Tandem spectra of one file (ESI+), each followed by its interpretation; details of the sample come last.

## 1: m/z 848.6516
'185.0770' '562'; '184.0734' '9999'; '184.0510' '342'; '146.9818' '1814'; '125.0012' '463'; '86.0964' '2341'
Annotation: C50H91NO7P+; most likely C50H90NO7P as [M+H]+. No structure assigned. RT = 6.9 min.
Peak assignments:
- 184.0734: C5H15NO4P+
- 86.0964: C5H12N+

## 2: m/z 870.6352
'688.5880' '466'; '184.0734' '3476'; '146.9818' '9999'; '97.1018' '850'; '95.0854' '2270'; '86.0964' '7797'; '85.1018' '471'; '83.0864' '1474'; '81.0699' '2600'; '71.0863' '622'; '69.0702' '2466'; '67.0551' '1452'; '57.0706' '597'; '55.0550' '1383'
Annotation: Likely the lipid PC O-42:6 (C50H90NO7P, [M+Na]+). This ion alone may not settle the call. RT = 6.9 min.
Peak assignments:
- 146.9818: C2H5NaO4P+
- 97.1018: C7H13+
- 95.0854: C7H11+
- 86.0964: C5H12N+
- 85.1018: C6H13+
- 83.0864: C6H11+
- 81.0699: C6H9+
- 71.0863: C5H11+
- 69.0702: C5H9+
- 67.0551: C5H7+
- 57.0706: C4H9+
- 55.0550: C4H7+

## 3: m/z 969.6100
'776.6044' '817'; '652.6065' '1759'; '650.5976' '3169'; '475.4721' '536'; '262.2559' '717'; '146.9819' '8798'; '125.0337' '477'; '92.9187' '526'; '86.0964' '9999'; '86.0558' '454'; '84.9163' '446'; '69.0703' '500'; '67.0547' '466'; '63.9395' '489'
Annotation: Low-mass fragments fit 86.0964 C5H12N+, 69.0703 C5H9+. Possible markers: 86.0964 (leucine or isoleucine immonium). RT = 7.3 min

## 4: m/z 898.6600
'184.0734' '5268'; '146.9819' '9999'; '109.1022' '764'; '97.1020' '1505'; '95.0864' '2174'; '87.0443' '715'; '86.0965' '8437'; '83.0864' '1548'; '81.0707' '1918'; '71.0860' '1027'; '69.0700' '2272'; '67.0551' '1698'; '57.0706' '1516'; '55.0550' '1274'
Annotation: Low-mass fragments fit 109.1022 C8H13+, 97.1020 C7H13+, 95.0864 C7H11+, 87.0443 C4H7O2+, 86.0965 C5H12N+, 83.0864 C6H11+, 81.0707 C6H9+, 71.0860 C5H11+, 69.0700 C5H9+, 67.0551 C5H7+, 57.0706 C4H9+, 55.0550 C4H7+. RT = 6.8 min

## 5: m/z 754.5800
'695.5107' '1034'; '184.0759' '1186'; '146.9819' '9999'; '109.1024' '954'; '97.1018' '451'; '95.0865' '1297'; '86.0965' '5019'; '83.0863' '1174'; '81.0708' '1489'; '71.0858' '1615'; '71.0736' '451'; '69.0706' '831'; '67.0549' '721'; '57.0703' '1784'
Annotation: Low-mass fragments fit 95.0865 C7H11+, 86.0965 C5H12N+, 83.0863 C6H11+, 81.0708 C6H9+, 71.0858 C5H11+, 69.0706 C5H9+, 67.0549 C5H7+, 57.0703 C4H9+. RT = 6.8 min

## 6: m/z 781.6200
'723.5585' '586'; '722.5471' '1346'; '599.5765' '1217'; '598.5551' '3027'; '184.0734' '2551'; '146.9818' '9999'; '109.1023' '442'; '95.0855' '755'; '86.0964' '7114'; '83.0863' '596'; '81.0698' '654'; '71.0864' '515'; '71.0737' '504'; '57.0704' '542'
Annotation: C43H87N2NaO6P+; most likely C43H87N2O6P as [M+Na]+. No structure assigned. RT = 7.0 min.
Peak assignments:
- 722.5471: C40H78NNaO6P+ (loss of C3H9N)
- 146.9818: C2H5NaO4P+
- 95.0855: C7H11+
- 86.0964: C5H12N+
- 83.0863: C6H11+
- 81.0698: C6H9+
- 71.0864: C5H11+
- 57.0704: C4H9+

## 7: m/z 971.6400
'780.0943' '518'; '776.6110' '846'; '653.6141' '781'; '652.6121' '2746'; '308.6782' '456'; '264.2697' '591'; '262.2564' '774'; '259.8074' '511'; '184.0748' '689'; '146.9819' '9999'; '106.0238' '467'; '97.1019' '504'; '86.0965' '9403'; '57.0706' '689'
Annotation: Low-mass fragments fit 97.1019 C7H13+, 86.0965 C5H12N+, 57.0706 C4H9+. RT = 7.1 min

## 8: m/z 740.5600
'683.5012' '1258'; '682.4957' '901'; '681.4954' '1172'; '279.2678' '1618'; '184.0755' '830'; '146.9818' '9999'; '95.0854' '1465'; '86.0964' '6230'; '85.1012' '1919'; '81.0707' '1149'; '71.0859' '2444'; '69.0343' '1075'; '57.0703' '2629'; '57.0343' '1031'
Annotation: C40H80NNaO7P+; most likely C40H80NO7P as [M+Na]+. No structure assigned. Likely class: Glycerophospholipids. RT = 6.6 min.
Peak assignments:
- 279.2678: C19H35O+
- 184.0755: C12H10NO+
- 146.9818: C2H5NaO4P+
- 95.0854: C7H11+
- 86.0964: C5H12N+
- 85.1012: C6H13+
- 81.0707: C6H9+
- 71.0859: C5H11+
- 69.0343: C4H5O+
- 57.0703: C4H9+
- 57.0343: C3H5O+

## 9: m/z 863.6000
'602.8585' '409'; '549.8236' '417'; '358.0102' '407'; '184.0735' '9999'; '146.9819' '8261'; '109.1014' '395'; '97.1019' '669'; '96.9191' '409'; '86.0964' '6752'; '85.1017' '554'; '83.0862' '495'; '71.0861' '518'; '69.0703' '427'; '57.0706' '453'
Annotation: Low-mass fragments fit 97.1019 C7H13+, 86.0964 C5H12N+, 85.1017 C6H13+, 71.0861 C5H11+. RT = 7.1 min

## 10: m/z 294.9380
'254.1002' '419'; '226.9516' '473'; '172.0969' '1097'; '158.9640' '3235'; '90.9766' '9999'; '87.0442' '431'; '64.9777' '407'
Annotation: Likely inorganic or metal-containing ion. RT = 7.1 min

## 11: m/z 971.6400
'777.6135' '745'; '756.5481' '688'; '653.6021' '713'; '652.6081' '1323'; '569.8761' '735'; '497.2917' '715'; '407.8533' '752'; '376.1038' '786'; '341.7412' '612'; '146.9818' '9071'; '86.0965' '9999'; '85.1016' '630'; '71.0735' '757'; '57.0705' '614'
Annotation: Low-mass fragments fit 86.0965 C5H12N+, 85.1016 C6H13+, 57.0705 C4H9+. Possible markers: 86.0965 (leucine or isoleucine immonium). RT = 6.7 min

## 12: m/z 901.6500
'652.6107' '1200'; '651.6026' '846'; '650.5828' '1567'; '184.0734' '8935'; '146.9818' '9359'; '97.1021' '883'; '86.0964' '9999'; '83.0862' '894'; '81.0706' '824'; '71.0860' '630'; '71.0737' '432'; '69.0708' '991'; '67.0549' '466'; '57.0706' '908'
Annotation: Low-mass fragments fit 97.1021 C7H13+, 86.0964 C5H12N+, 83.0862 C6H11+, 81.0706 C6H9+, 71.0860 C5H11+, 69.0708 C5H9+, 57.0706 C4H9+. RT = 6.9 min

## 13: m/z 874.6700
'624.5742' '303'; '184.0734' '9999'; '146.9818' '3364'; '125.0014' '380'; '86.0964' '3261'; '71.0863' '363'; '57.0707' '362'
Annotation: C52H93NO7P+; most likely C52H92NO7P as [M+H]+. No structure assigned. Likely class: Glycerophospholipids. This scan alone may not settle the call. RT = 6.9 min.
Peak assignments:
- 184.0734: C5H15NO4P+
- 86.0964: C5H12N+

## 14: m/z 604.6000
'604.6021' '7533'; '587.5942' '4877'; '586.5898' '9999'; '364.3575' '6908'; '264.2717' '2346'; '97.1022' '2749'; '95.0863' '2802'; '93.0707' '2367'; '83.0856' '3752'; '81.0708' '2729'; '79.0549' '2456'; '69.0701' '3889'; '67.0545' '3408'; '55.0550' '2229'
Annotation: Neutral losses: H2O to 586.5898. Low-mass fragments fit 97.1022 C7H13+, 95.0863 C7H11+, 93.0707 C7H9+, 83.0856 C6H11+, 81.0708 C6H9+, 79.0549 C6H7+, 69.0701 C5H9+, 67.0545 C5H7+, 55.0550 C4H7+. RT = 6.9 min

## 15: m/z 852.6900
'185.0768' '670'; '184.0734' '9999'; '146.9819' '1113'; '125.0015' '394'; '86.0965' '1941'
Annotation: Tentatively the lipid PC O-42:4 (C50H94NO7P, [M+H]+). RT = 6.9 min.
Peak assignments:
- 184.0734: C5H15NO4P+
- 86.0965: C5H12N+

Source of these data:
Source: Homo sapiens
Acquired on: Q Exactive
Preparation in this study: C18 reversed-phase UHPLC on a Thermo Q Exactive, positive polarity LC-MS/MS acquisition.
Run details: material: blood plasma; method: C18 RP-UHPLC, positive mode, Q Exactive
Project: ONR HumanStudy
